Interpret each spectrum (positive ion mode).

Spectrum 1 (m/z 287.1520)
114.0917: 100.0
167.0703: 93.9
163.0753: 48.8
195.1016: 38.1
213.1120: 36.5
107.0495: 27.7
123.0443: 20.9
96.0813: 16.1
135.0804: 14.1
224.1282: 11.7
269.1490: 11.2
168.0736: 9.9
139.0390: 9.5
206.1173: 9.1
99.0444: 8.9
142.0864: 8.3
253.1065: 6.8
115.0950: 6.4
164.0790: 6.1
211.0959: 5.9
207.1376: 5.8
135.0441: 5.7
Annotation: By mass alone: 123.0443 C7H7O2+, 114.0917 C6H12NO+, 107.0495 C7H7O+, 99.0444 C5H7O2+, 96.0813 C6H10N+. No confident formula. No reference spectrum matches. RT = 125 s

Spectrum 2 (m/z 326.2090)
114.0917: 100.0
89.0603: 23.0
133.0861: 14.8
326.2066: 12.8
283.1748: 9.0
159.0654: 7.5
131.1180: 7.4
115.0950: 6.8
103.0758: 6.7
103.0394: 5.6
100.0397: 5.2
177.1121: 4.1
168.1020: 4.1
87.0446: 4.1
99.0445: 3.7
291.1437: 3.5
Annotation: By mass alone: 114.0917 C6H12NO+, 103.0758 C5H11O2+, 103.0394 C4H7O3+, 100.0397 C4H6NO2+, 89.0603 C4H9O2+. Often a marker: 89.0603 (polyethylene glycol unit); isomers are possible. No confident formula. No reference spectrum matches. RT = 124 s

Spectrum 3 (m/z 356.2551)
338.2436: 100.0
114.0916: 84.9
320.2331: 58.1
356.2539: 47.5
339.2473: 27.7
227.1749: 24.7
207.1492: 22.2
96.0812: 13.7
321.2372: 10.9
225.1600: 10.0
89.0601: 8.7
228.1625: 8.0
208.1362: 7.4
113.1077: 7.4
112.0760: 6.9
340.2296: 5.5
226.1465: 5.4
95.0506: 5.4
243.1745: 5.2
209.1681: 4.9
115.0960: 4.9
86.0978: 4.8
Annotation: Likely formula C18H33N3O4 ([M+H]+, ion C18H34N3O4+). RT = 97 s.
Peak formulas, by exact mass: 356.2539 C18H34N3O4+ (precursor); 338.2436 C18H32N3O3+ (H2O lost); 320.2331 C18H30N3O2+ (2 H2O lost); 243.1745 C17H23O+; 227.1749 C12H23N2O2+; 225.1600 C12H21N2O2+; 207.1492 C12H19N2O+; 114.0916 C6H12NO+; 113.1077 C6H13N2+; 112.0760 C6H10NO+; 96.0812 C6H10N+

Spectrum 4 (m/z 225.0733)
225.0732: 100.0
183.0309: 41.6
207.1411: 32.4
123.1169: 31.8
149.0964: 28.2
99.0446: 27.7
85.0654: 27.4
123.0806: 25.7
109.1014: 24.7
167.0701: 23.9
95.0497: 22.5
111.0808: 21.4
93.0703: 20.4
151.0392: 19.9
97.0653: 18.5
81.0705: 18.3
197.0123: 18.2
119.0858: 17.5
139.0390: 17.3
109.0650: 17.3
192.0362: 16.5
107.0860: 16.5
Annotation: Likely formula C9H14O5 ([M+Na]+, ion C9H14NaO5+). This scan alone may not settle the call. RT = 103 s.
Peak formulas, by exact mass: 225.0732 C9H14NaO5+ (precursor); 167.0701 C9H11O3+ (H3NaO2 lost); 151.0392 C8H7O3+ (CH7NaO2 lost); 139.0390 C7H7O3+ (C2H7NaO2 lost); 123.0806 C8H11O+; 111.0808 C7H11O+; 109.0650 C7H9O+; 107.0860 C8H11+; 99.0446 C5H7O2+; 97.0653 C6H9O+; 95.0497 C6H7O+; 93.0703 C7H9+; 85.0654 C5H9O+; 81.0705 C6H9+

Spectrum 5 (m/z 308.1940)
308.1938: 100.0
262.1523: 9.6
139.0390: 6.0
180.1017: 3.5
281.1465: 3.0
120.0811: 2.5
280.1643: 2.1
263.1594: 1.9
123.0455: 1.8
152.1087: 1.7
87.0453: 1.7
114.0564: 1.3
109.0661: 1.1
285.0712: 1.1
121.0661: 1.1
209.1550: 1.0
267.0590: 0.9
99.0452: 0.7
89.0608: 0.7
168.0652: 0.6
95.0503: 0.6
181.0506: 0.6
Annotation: Tentatively 6-acetamido-N-(4-acetamidobutyl)hexanamide, CC(=O)NCCCCCC(=O)NCCCCNC(C)=O (C14H27N3O3, [M+Na]+). This ion alone may not settle the call. RT = 98 s.
Peak formulas, by exact mass: 308.1938 C14H27N3NaO3+ (precursor); 280.1643 C12H23N3NaO3+ (C2H4 lost); 262.1523 C12H21N3NaO2+ (C2H6O lost); 209.1550 C13H21O2+ (CH6N3NaO lost); 180.1017 C10H14NO2+; 168.0652 C8H10NO3+; 139.0390 C7H7O3+; 120.0811 C8H10N+; 99.0452 C5H7O2+; 95.0503 C6H7O+

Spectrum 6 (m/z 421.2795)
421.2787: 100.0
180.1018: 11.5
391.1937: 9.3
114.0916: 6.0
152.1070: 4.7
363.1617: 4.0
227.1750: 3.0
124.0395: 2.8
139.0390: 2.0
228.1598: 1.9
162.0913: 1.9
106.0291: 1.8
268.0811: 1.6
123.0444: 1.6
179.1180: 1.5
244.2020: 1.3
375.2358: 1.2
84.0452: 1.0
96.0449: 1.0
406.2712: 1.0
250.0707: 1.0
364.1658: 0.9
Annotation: Likely formula C20H38N4O4 ([M+Na]+, ion C20H38N4NaO4+). This ion alone may not settle the call. RT = 127 s.
Peak formulas, by exact mass: 421.2787 C20H38N4NaO4+ (precursor); 375.2358 C18H32N4NaO3+ (C2H6O lost); 244.2020 C12H26N3O2+; 228.1598 C12H22NO3+; 227.1750 C12H23N2O2+; 180.1018 C10H14NO2+; 179.1180 C10H15N2O+; 162.0913 C10H12NO+; 152.1070 C9H14NO+; 139.0390 C7H7O3+; 124.0395 C6H6NO2+; 123.0444 C7H7O2+; 114.0916 C6H12NO+; 106.0291 C6H4NO+; 96.0449 C5H6NO+; 84.0452 C4H6NO+

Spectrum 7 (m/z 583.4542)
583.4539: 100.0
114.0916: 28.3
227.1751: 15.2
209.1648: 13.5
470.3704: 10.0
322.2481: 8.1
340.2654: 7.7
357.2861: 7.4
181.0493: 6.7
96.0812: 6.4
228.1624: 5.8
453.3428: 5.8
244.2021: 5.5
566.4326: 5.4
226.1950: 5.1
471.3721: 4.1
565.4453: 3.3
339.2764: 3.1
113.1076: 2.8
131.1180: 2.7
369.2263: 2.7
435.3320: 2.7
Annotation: Likely formula C30H58N6O5 ([M+H]+, ion C30H59N6O5+). RT = 131 s.
Peak formulas, by exact mass: 583.4539 C30H59N6O5+ (precursor); 565.4453 C30H57N6O4+ (H2O lost); 470.3704 C24H48N5O4+; 453.3428 C24H45N4O4+; 369.2263 C16H29N6O4+; 357.2861 C18H37N4O3+; 339.2764 C18H35N4O2+; 244.2021 C12H26N3O2+; 228.1624 C15H20N2+•; 227.1751 C12H23N2O2+; 209.1648 C12H21N2O+; 181.0493 C9H9O4+; 131.1180 C6H15N2O+; 114.0916 C6H12NO+; 113.1076 C6H13N2+; 96.0812 C6H10N+

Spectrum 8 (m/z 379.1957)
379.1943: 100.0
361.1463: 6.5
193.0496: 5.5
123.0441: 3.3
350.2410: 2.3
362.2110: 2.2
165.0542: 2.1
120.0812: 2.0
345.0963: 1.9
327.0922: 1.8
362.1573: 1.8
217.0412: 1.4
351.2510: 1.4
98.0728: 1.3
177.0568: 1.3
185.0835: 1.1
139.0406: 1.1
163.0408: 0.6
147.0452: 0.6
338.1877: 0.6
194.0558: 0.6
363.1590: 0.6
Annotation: By mass alone: 120.0812 C8H10N+. Often a marker: 120.0812 (phenylalanine immonium); isomers are possible. No confident formula. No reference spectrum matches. RT = 105 s

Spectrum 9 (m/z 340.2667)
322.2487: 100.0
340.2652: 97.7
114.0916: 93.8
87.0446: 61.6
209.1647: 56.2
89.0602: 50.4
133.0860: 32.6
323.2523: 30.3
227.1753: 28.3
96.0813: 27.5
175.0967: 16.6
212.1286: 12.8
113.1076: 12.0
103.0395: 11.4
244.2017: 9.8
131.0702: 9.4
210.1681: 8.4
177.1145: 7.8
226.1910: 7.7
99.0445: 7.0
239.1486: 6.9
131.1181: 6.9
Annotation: By mass alone: 131.1181 C6H15N2O+, 114.0916 C6H12NO+, 113.1076 C6H13N2+, 103.0395 C4H7O3+, 99.0445 C5H7O2+, 96.0813 C6H10N+, 89.0602 C4H9O2+, 87.0446 C4H7O2+. Often a marker: 89.0602 (polyethylene glycol unit); isomers are possible. No confident formula. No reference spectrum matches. RT = 127 s

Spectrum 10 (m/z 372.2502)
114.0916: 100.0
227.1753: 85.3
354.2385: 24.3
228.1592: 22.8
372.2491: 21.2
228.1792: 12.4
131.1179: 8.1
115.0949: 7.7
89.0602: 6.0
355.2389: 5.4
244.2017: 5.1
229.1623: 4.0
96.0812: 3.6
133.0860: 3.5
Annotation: Tentative composition C18H34N3O5+. RT = 125 s.
Peak formulas, by exact mass: 372.2491 C18H34N3O5+ (precursor); 354.2385 C18H32N3O4+ (H2O lost); 244.2017 C12H26N3O2+; 228.1592 C12H22NO3+; 227.1753 C12H23N2O2+; 131.1179 C6H15N2O+; 114.0916 C6H12NO+

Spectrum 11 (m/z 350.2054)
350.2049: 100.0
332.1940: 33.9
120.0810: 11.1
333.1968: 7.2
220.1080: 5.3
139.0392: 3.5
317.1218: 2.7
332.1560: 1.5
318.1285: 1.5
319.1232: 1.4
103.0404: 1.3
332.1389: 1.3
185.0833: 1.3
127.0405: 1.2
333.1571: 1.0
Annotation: By mass alone: 139.0392 C7H7O3+, 120.0810 C8H10N+. Often a marker: 120.0810 (phenylalanine immonium); isomers are possible. Formula candidates: C16H29N3NaO4+ 0.12. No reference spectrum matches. RT = 104 s

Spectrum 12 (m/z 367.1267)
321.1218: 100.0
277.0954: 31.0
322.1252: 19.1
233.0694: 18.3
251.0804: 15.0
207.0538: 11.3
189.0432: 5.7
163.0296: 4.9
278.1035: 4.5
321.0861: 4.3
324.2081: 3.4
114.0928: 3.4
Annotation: Precursor loses CH2O2 to 321.1218. Formula candidates: C18H20N2NaO5+ 0.11. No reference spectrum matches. RT = 97 s

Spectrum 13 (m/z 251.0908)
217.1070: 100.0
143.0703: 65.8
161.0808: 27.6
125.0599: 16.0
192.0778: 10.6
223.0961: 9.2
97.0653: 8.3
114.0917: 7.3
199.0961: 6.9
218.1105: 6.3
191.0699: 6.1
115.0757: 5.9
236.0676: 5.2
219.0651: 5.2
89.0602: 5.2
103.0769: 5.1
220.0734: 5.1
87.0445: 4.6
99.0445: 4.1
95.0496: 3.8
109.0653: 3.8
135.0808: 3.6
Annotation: Tentative composition C13H15O5+. This scan alone may not settle the call. RT = 111 s

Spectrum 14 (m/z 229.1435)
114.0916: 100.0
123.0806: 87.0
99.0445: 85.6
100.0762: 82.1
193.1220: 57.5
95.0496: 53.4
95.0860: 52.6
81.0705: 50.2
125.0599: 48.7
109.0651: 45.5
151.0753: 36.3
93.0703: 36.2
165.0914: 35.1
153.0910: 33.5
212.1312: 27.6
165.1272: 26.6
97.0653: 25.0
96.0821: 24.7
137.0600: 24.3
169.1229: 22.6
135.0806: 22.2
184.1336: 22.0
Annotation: Likely formula C12H20O4 ([M+H]+, ion C12H21O4+). RT = 120 s.
Peak formulas, by exact mass: 193.1220 C12H17O2+ (2 H2O lost); 169.1229 C10H17O2+ (C2H4O2 lost); 165.1272 C11H17O+ (CH2O2 + H2O lost); 165.0914 C10H13O2+ (C2H8O2 lost); 153.0910 C9H13O2+ (C3H8O2 lost); 151.0753 C9H11O2+ (C3H10O2 lost); 135.0806 C9H11O+ (C3H10O3 lost); 125.0599 C7H9O2+; 123.0806 C8H11O+; 109.0651 C7H9O+; 99.0445 C5H7O2+; 97.0653 C6H9O+; 95.0860 C7H11+; 95.0496 C6H7O+; 93.0703 C7H9+; 81.0705 C6H9+

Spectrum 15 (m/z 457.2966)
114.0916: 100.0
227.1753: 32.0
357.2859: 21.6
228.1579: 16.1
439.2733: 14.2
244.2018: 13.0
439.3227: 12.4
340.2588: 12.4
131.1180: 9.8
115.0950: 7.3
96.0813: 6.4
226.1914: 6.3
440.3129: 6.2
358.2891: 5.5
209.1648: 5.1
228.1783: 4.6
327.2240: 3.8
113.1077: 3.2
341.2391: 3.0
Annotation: By mass alone: 114.0916 C6H12NO+, 96.0813 C6H10N+. No confident formula. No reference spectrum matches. RT = 129 s

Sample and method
Source given for the study: environmental samples
Acquired on: Q Exactive
Study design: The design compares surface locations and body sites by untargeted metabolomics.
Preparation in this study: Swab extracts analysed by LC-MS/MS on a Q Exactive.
Material: car surface swab
Study: MS Human habitat Group 3
Keywords: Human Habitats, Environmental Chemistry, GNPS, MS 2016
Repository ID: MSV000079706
